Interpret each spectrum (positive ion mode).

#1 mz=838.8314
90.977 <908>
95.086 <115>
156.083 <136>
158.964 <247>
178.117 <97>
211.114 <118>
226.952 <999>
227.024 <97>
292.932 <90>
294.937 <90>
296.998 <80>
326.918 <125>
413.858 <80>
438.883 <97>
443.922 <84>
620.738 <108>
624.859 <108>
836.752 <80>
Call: Fragments with one fitting formula: 95.086 C7H11+. RT = 1192 s

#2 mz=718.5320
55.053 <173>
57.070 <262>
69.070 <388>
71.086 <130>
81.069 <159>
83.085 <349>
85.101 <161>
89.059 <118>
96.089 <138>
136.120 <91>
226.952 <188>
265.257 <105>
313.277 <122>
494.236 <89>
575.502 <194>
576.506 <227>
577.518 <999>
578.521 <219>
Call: Fragments with one fitting formula: 89.059 C4H9O2+, 85.101 C6H13+, 71.086 C5H11+, 69.070 C5H9+, 57.070 C4H9+. RT = 1155 s

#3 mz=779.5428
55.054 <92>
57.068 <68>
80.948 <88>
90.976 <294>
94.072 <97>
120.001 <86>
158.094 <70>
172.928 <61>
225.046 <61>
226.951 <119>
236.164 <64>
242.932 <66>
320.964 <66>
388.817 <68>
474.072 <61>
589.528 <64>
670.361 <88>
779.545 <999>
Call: Fragments with one fitting formula: 55.054 C4H7+. RT = 1220 s

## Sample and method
Species: Pseudomonas aeruginosa
Acquired on: timsTOF Pro
Study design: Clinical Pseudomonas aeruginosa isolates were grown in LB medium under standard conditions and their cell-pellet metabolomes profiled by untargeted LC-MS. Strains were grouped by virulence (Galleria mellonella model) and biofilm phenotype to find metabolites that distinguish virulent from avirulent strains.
Medium: LB medium
Material: bacterial cell pellet
Time: grown to OD600 about 2
Method: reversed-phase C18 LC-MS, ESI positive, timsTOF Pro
Extract: methanol
Strain: isolate F1864
Data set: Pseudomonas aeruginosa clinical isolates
